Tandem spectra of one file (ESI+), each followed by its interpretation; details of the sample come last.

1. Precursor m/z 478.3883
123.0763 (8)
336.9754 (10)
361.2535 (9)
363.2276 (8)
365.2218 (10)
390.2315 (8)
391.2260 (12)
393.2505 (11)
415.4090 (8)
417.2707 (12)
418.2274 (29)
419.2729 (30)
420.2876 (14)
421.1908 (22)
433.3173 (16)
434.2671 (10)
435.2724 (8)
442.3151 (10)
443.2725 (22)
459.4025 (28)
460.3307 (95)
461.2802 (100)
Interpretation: Tentative composition C29H52NO4+. A better scan would help confirm this. Some main peaks are unassigned, so the spectrum may be mixed. It comes off at 1870 s.

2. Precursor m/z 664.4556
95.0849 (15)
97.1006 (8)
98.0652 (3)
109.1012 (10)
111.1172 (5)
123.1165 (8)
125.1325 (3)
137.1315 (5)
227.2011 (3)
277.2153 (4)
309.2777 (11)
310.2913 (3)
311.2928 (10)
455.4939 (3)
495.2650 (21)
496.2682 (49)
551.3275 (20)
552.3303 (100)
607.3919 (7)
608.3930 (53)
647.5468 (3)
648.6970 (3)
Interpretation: Tentative composition C42H64O4P+. What was isolated is the M+1 isotope of that ion. It comes off at 1902 s.

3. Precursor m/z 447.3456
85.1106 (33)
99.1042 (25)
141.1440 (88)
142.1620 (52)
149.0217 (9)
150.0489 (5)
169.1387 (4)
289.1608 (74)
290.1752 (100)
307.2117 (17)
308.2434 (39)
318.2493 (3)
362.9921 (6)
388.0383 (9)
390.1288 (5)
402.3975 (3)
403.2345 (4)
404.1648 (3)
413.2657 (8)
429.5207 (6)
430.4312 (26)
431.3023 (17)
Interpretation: Tentative composition C28H47O4+. A better scan would help confirm this. Some main peaks are unassigned, so the spectrum may be mixed. It comes off at 1860 s.

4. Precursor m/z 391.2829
97.0639 (5) = C6H9O+
99.0431 (7) = C5H7O2+
113.0595 (7) = C6H9O2+
116.9512 (4)
121.1013 (6) = C9H13+
123.1165 (4) = C9H15+
127.0739 (5)
149.0230 (100) = C8H5O3+
150.0265 (50)
154.0870 (5)
160.8300 (4)
180.1015 (5)
195.9847 (4)
334.1270 (5)
340.8103 (4)
351.3494 (4)
355.4233 (4)
374.2866 (5)
Interpretation: [M+H]+ of C24H38O4; a weak lead is Dioctyl Phthalate, CCCCCCCCOC(=O)c1ccccc1C(=O)OCCCCCCCC or something close to it. Estimated probability 0.60. It comes off at 1874 s.

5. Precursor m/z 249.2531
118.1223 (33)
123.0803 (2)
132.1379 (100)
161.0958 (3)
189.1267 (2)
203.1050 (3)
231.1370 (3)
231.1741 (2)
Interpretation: Small ions: 132.1379 C7H18NO+, 118.1223 C6H16NO+. It comes off at 1894 s.

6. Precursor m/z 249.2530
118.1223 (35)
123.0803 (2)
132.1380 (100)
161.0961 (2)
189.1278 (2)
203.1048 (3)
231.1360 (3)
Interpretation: Small ions: 132.1380 C7H18NO+, 118.1223 C6H16NO+. It comes off at 1868 s.

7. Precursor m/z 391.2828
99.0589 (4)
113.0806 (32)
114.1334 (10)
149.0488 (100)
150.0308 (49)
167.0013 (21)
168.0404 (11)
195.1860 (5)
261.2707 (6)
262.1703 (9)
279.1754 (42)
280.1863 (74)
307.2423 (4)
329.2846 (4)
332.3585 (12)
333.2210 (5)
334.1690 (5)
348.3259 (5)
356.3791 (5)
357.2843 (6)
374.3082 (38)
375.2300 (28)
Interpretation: Composition C24H39O4+; not identified further. A better scan would help confirm this. Some main peaks are unassigned, so the spectrum may be mixed. It comes off at 1893 s.

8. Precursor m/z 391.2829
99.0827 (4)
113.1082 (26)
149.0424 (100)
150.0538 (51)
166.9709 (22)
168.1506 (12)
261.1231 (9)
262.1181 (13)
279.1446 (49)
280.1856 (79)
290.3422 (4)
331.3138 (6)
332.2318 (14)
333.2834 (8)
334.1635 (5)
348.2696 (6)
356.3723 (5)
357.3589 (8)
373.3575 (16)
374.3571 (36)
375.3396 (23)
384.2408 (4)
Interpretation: Composition C24H39O4+; not identified further. A better scan would help confirm this. Some main peaks are unassigned, so the spectrum may be mixed. It comes off at 1875 s.

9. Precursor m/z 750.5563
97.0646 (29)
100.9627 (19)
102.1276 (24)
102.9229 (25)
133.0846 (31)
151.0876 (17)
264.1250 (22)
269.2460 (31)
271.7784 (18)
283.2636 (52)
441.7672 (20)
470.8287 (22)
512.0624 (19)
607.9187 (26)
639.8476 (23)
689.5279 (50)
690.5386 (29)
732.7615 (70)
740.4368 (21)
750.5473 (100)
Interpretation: Small ions: 102.1276 C6H16N+, 97.0646 C6H9O+. It comes off at 1876 s.

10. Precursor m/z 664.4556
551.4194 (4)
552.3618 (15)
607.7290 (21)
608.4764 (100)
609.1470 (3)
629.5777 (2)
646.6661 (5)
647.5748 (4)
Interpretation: Tentative composition C42H64O4P+. What was isolated is the M+1 isotope of that ion. It comes off at 1903 s.

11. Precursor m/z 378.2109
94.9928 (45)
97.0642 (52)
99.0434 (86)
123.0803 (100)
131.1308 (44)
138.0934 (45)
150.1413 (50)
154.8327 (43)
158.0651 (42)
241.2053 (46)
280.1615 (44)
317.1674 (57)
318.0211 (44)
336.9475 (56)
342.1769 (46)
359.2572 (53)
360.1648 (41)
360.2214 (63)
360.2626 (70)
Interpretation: Tentative composition C17H32NO8+. A better scan would help confirm this. It comes off at 1905 s.

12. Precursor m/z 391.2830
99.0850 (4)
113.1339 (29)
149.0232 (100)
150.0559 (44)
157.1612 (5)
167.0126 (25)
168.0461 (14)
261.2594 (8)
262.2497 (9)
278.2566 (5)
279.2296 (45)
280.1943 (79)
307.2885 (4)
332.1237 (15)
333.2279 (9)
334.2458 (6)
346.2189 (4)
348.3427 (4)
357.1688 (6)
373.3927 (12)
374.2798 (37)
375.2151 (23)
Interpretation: Likely formula C24H38O4 ([M+H]+, ion C24H39O4+). It comes off at 1867 s.

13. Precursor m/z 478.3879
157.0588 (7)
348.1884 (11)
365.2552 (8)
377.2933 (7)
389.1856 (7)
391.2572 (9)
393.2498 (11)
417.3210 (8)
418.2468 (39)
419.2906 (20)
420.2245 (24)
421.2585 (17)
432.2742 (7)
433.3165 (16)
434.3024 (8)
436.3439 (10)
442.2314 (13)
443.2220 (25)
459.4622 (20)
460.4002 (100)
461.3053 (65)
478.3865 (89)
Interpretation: Tentative composition C29H52NO4+. A better scan would help confirm this. Some main peaks are unassigned, so the spectrum may be mixed. It comes off at 1913 s.

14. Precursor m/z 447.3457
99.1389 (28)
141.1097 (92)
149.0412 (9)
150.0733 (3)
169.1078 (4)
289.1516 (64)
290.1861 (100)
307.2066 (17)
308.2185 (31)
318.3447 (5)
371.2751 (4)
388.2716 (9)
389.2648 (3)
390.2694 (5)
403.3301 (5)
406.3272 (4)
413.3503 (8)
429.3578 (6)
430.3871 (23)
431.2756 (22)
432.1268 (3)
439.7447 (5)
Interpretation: Tentative composition C28H47O4+. A better scan would help confirm this. Some main peaks are unassigned, so the spectrum may be mixed. It comes off at 1912 s.

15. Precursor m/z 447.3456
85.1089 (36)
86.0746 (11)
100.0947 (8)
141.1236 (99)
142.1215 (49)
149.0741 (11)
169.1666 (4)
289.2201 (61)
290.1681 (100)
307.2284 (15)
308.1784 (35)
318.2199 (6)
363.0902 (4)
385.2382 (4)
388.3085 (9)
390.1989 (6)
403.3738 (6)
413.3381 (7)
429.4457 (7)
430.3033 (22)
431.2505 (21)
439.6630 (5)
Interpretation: Tentative composition C28H47O4+. Some main peaks are unassigned, so the spectrum may be mixed. It comes off at 1870 s.

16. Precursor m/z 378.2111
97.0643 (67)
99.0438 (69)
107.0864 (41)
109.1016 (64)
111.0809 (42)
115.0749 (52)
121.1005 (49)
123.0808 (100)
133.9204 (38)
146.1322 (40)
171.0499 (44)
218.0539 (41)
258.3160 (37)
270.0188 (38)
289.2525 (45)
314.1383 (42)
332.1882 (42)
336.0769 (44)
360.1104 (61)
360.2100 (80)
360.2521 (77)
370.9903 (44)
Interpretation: Tentative composition C17H32NO8+. The call may need more than this one scan. It comes off at 1877 s.

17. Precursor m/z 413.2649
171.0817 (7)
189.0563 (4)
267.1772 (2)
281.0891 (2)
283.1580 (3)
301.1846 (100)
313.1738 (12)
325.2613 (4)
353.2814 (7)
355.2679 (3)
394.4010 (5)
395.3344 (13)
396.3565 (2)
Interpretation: Tentative composition C24H38NaO4+. A better scan would help confirm this. It comes off at 1892 s.

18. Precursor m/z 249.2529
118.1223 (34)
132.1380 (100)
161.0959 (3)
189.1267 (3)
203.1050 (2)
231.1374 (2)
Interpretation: Small ions: 132.1380 C7H18NO+, 118.1223 C6H16NO+. It comes off at 1885 s.

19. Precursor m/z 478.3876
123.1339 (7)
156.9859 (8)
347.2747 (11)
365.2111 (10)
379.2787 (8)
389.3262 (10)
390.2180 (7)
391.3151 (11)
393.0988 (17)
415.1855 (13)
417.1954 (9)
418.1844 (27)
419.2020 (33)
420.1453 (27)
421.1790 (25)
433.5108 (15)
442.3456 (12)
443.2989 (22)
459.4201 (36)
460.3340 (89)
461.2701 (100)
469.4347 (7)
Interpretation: Tentative composition C29H52NO4+. A better scan would help confirm this. Some main peaks are unassigned, so the spectrum may be mixed. It comes off at 1863 s.

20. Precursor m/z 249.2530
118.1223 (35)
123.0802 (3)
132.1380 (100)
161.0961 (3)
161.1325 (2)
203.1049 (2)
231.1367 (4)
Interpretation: Small ions: 132.1380 C7H18NO+, 118.1223 C6H16NO+. It comes off at 1860 s.

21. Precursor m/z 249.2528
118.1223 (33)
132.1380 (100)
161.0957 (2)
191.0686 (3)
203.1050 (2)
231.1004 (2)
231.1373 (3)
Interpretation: Small ions: 132.1380 C7H18NO+, 118.1223 C6H16NO+. It comes off at 1910 s.

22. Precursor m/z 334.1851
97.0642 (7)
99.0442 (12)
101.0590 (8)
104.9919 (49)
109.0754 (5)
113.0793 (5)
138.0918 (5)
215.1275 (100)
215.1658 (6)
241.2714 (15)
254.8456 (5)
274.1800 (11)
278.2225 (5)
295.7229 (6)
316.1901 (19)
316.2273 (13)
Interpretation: Small ions: 99.0442 C5H7O2+, 97.0642 C6H9O+. It comes off at 1904 s.

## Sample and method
Mass spectrometer: LTQ Velos ETD
Run type: blank
Method: LC-MS/MS lipidomics positive mode
Project: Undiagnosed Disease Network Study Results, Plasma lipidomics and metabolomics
